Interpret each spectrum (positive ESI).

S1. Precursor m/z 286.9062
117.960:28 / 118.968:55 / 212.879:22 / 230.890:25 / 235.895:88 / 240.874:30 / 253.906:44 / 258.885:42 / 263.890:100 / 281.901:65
Likely inorganic or metal-containing ion. Energy setting: 30.

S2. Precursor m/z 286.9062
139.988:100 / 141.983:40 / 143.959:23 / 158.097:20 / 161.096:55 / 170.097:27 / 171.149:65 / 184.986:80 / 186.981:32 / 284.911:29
Likely inorganic or metal-containing ion. This scan alone may not settle the call.

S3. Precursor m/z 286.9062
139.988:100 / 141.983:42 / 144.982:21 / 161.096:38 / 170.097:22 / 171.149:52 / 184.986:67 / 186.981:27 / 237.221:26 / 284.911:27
Likely inorganic or metal-containing ion. This scan alone may not settle the call.

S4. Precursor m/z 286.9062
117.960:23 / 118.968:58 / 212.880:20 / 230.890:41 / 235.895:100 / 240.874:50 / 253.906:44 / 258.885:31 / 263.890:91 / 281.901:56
Likely inorganic or metal-containing ion. Energy setting: 30.

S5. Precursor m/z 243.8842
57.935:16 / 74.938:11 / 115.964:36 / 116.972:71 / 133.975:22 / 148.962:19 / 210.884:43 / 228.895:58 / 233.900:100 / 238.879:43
Likely inorganic or metal-containing ion. Energy setting: 30.

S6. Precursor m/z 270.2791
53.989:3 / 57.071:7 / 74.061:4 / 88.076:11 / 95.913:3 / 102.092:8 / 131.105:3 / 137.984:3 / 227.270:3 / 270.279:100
Ion C17H36NO+, likely [M+H]+ of C17H35NO; structure open. Energy setting: 30.
Candidates for C17H35NO [M+H]+, with the chance of each: Heptadecanamide, CCCCCCCCCCCCCCCCC(N)=O, p=0.20; Capsi-amide, CC(=O)NCCCCCCCCCCCCC(C)C, p=0.10; none of these, p=0.70

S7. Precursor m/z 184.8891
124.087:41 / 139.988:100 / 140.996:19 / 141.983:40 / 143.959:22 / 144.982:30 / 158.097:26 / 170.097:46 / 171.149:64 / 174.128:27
Likely inorganic or metal-containing ion. This scan alone may not settle the call.

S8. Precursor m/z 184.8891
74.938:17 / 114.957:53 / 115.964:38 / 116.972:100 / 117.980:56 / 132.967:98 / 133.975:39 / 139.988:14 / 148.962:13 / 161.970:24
Likely inorganic or metal-containing ion. Energy setting: 30.

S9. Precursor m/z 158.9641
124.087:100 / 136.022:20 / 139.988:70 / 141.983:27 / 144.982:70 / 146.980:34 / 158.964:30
Likely inorganic or metal-containing ion.

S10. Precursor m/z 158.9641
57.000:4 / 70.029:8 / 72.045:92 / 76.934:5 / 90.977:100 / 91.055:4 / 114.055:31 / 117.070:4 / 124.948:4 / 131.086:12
Likely inorganic or metal-containing ion. This scan alone may not settle the call. Energy setting: 30.

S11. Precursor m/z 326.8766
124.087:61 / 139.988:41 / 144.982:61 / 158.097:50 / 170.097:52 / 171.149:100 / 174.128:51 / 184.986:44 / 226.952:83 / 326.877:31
Small ions: 124.087 C6H10N3+.

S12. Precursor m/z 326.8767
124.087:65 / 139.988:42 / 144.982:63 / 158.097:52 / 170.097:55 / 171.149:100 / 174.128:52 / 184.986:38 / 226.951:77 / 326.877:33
Small ions: 124.087 C6H10N3+.

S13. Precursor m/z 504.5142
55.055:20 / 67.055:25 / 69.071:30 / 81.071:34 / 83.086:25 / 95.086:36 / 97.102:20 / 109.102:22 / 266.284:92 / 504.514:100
[M+H]+ of C34H65NO; a weak lead is N-[(9Z,12Z)-octadeca-9,12-dienyl]hexadecanamide, CCCCCC=CCC=CCCCCCCCCNC(=O)CCCCCCCCCCCCCCC or something close to it. Energy setting: 30.
Candidates, with the chance of each: N-[(9Z,12Z)-octadeca-9,12-dienyl]hexadecanamide, CCCCCC=CCC=CCCCCCCCCNC(=O)CCCCCCCCCCCCCCC as [M+H]+, p=0.53; N-[(Z)-18-hydroxyoctadec-9-enyl]hexadecanamide, CCCCCCCCCCCCCCCC(=O)NCCCCCCCCC=CCCCCCCCCO as [M+H-H2O]+, p=0.05; N-[(E,2S,3R)-3-hydroxyoctadec-4-en-2-yl]hexadecanamide, CCCCCCCCCCCCCC=CC(O)C(C)NC(=O)CCCCCCCCCCCCCCC as [M+H-H2O]+, p=0.04; none of these, p=0.38
